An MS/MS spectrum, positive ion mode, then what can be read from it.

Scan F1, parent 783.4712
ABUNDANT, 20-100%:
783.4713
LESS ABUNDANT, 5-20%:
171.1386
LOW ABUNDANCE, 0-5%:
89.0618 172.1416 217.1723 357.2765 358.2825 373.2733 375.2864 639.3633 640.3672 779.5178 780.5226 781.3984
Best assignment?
Tentative composition C36H72NaO16+. Retention time: 5.0 min.

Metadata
Organism or sample type: Homo sapiens
Acquired on: maXis impact HD
Preparation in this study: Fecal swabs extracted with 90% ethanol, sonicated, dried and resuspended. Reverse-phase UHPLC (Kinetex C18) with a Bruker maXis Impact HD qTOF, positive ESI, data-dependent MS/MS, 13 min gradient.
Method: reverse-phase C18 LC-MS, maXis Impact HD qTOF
Material: stool (fecal swab)
Extract: 90% ethanol-water
Data set: American Gut Phase 1 - Metabolomics
Keywords: human, stool, fecal, metabolome
MassIVE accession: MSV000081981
